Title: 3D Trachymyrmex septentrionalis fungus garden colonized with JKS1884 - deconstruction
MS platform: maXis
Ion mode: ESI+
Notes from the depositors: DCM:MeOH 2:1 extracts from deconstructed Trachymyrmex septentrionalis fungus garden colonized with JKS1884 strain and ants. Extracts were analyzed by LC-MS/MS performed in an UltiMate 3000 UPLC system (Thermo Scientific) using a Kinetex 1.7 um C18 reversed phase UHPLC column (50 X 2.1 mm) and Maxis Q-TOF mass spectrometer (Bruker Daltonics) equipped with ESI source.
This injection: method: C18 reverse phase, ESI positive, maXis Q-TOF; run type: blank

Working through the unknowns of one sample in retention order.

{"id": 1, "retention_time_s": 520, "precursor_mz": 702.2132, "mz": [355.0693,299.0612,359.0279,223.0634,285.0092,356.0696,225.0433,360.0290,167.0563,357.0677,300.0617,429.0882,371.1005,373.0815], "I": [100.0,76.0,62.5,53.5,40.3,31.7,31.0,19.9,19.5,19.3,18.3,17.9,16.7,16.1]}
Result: Reads as siloxane background ion. (p = 0.95)

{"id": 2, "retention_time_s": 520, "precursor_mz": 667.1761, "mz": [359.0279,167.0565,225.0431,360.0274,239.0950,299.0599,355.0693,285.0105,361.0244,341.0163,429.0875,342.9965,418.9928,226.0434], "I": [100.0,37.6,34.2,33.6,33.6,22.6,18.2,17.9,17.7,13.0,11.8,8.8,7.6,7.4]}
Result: Reads as siloxane background ion. (p = 0.95)

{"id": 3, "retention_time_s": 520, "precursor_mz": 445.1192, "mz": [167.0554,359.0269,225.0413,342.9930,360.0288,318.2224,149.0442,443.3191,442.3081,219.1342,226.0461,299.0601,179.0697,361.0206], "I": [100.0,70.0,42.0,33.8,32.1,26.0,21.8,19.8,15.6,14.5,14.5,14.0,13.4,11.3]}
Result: Reads as siloxane background ion. This scan alone may not settle the call. (p = 0.93)

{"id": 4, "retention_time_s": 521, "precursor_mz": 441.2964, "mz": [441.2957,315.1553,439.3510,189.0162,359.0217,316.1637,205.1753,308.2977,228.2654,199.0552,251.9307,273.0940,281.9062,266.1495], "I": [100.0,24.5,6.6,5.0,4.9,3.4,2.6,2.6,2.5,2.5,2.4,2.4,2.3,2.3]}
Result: Ion formula probably C26H42NaO4+.

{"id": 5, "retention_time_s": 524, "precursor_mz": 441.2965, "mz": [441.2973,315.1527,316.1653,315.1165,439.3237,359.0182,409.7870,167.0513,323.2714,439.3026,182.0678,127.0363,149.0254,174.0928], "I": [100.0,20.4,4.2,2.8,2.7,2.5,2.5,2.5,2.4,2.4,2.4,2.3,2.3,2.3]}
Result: Ion formula probably C26H42NaO4+.

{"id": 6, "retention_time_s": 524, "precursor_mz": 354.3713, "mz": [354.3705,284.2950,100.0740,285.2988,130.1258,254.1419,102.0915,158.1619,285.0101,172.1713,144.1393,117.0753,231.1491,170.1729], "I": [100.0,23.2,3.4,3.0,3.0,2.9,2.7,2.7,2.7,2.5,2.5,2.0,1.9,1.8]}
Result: Fragments with one fitting formula: 144.1393 C8H18NO+. Tentative formulas, best first: C23H48NO+ (40% of fragment height). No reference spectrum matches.

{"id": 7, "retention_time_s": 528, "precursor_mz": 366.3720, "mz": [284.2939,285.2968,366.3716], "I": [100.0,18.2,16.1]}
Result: Likely N-cyclohexyloctadecanamide, CCCCCCCCCCCCCCCCCC(=O)NC1CCCCC1 or a close isomer (C24H47NO, [M+H]+). Class: Fatty Acyls. (p = 0.78).
Assigned peaks: 284.2939 C18H38NO+ loss of C6H10; 366.3716 C24H48NO+ (precursor)
Structure candidates for C24H47NO [M+H]+, most likely first: N-cyclohexyloctadecanamide, CCCCCCCCCCCCCCCCCC(=O)NC1CCCCC1, p=0.78; none of these, p=0.22

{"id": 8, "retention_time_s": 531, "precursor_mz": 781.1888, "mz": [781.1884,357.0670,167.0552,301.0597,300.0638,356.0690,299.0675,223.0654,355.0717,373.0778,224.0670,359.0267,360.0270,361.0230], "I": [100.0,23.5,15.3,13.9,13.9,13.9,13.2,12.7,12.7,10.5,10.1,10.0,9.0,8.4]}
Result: Reads as siloxane background ion. This scan alone may not settle the call. (p = 0.93)

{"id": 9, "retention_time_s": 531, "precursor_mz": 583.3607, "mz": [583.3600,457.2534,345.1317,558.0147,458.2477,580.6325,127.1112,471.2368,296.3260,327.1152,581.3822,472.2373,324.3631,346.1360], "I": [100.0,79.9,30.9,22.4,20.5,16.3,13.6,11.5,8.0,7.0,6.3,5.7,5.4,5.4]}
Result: Ion formula probably C33H52NaO7+.

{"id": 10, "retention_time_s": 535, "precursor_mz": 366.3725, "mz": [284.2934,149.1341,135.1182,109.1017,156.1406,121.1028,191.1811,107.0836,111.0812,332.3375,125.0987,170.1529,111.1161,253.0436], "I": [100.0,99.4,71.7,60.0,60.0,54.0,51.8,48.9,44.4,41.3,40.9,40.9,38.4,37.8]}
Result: Fragments with one fitting formula: 111.0812 C7H11O+, 109.1017 C8H13+. Formula: undetermined. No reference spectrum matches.

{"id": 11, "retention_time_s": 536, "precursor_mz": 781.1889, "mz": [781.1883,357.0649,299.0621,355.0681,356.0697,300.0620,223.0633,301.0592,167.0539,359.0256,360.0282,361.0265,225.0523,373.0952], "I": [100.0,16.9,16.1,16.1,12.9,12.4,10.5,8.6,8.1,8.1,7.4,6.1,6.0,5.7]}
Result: Reads as siloxane background ion. (p = 0.95)

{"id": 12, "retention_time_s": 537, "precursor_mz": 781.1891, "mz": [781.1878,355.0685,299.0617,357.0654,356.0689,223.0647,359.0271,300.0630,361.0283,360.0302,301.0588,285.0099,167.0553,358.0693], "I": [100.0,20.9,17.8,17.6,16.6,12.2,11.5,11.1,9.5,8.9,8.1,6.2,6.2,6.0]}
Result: Reads as siloxane background ion. (p = 0.95)

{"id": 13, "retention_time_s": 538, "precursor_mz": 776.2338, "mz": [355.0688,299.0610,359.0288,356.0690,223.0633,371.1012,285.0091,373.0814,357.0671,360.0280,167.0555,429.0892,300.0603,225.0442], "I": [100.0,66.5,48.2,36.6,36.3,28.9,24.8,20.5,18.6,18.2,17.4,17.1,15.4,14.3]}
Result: Reads as siloxane background ion. (p = 0.95)

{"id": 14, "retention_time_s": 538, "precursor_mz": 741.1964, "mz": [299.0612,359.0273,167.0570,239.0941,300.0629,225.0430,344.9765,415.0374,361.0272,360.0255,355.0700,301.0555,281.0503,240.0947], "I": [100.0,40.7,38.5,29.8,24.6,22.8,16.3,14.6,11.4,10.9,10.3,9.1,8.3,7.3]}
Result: Reads as siloxane background ion. (p = 0.95)

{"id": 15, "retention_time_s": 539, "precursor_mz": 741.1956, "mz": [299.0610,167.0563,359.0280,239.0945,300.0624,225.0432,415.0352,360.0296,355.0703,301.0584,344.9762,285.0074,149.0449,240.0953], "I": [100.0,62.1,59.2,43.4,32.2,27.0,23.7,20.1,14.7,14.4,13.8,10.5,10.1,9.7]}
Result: Reads as siloxane background ion. (p = 0.95)

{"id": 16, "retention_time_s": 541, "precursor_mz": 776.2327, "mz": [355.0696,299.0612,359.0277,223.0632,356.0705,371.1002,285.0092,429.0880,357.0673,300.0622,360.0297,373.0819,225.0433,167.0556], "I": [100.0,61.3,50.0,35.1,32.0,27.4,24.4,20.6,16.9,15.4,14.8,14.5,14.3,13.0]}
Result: Reads as siloxane background ion. (p = 0.95)

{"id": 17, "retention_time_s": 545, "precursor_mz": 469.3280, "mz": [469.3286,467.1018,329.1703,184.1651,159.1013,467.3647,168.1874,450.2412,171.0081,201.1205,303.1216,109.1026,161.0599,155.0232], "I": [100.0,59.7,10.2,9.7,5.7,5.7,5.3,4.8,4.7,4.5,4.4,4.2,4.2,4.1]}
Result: Ion formula probably C28H46NaO4+. This scan alone may not settle the call.

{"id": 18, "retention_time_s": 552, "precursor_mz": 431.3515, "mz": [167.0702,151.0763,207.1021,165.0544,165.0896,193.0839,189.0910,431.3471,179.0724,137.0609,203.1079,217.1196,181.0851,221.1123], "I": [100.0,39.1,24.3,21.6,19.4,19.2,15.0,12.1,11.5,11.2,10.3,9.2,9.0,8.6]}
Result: Likely formula C28H46O3 ([M+H]+, ion C28H47O3+). (p = 0.71).
Assigned peaks: 137.0609 C8H9O2+; 151.0763 C9H11O2+; 165.0544 C9H9O3+; 167.0702 C9H11O3+; 189.0910 C12H13O2+; 203.1079 C13H15O2+; 207.1021 C12H15O3+
Structure candidates for C28H46O3 [M+H]+, most likely first: CC1=C(C)C2=C(CCC(C)(CCCC(C)CCCC(C)CCCC(C)C)O2)C(=O)C1=O, p=0.11; CC(=CCC1=C(O)C(C)=C(C)C(=O)C1=O)CCCC(C)CCCC(C)CCCC(C)C, p=0.06; Cc1c(O)cc2c(c1C)OC(C)(CCCC(C)CCCC(C)CCCC(C)C)CC2=O, p=0.05; Cc1c(O)cc2c(c1C=O)OC(C)(CCCC(C)CCCC(C)CCCC(C)C)CC2, p=0.03; none of these, p=0.75

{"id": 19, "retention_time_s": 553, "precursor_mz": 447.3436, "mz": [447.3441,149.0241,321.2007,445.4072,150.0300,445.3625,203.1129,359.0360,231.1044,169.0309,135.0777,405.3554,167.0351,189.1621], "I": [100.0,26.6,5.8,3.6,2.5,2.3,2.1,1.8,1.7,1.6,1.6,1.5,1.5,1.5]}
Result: Ion formula probably C26H48NaO4+.

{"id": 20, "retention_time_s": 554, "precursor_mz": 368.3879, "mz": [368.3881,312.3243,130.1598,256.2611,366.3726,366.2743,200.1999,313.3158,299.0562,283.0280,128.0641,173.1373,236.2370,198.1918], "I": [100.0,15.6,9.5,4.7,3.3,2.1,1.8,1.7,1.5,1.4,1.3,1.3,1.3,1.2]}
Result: Ion formula probably C24H50NO+.

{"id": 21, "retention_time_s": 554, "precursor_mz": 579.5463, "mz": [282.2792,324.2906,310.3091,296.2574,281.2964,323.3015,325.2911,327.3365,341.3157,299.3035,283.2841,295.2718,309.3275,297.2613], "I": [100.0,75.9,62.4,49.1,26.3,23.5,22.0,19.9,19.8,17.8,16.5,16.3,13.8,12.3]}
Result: Likely formula C36H70N2O3 ([M+H]+, ion C36H71N2O3+). (p = 0.81).
Assigned peaks: 281.2964 C18H37N2+; 282.2792 C18H36NO+; 296.2574 C18H34NO2+; 309.3275 C20H41N2+; 324.2906 C20H38NO2+; 327.3365 C20H43N2O+; 341.3157 C20H41N2O2+
Structure candidates for C36H70N2O3 [M+H]+, most likely first: CCCCCCCCCCCCCCCC(=O)NCCN(C(C)=O)C(=O)CCCCCCCCCCCCCCC (in silico), p=0.13; CCCCCCCCCCCCCCCC(=O)N(CCNC(C)=O)C(=O)CCCCCCCCCCCCCCC (in silico), p=0.03; none of these, p=0.84

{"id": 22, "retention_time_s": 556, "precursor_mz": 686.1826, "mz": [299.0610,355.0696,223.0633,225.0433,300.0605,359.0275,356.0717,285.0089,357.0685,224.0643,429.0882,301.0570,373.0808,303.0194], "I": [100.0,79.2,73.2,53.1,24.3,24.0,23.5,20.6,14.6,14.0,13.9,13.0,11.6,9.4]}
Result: Reads as siloxane background ion. (p = 0.95)

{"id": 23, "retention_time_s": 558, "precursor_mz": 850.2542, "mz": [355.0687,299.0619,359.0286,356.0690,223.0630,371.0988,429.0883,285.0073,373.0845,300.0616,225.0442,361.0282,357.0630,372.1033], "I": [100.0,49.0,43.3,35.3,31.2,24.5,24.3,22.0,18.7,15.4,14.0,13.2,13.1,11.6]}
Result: Reads as siloxane background ion. (p = 0.95)

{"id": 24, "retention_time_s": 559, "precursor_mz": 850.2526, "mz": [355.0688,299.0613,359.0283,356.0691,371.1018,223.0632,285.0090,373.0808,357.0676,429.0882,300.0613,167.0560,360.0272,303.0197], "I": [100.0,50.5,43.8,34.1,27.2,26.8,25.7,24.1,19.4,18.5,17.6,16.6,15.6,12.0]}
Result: Reads as siloxane background ion. (p = 0.95)

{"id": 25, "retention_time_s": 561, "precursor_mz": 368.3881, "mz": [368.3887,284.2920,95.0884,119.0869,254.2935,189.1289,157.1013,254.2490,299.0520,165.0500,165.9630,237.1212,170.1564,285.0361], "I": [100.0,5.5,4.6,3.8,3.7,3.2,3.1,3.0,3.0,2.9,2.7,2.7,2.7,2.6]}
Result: Ion formula probably C24H50NO+. This scan alone may not settle the call.

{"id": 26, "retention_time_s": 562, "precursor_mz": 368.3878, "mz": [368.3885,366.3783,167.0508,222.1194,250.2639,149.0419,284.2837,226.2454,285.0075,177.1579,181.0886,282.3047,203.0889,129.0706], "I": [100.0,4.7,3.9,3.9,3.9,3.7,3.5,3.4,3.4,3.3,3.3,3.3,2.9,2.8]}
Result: Ion formula probably C24H50NO+. This scan alone may not settle the call.

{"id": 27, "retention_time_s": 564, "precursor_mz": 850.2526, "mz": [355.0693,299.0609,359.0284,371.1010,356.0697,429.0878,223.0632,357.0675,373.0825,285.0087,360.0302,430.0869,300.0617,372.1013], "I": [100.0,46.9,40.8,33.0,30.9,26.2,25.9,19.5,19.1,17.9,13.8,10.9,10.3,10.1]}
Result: Reads as siloxane background ion. (p = 0.95)

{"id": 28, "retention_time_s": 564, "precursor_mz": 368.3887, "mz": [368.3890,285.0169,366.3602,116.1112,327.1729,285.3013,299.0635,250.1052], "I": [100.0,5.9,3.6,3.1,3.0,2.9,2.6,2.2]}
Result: Ion formula probably C24H50NO+. This scan alone may not settle the call.

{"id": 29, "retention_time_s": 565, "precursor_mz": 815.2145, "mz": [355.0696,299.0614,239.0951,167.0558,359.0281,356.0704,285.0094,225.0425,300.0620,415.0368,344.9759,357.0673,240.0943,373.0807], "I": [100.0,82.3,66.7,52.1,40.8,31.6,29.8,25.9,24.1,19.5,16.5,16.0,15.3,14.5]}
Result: Reads as siloxane background ion. (p = 0.95)
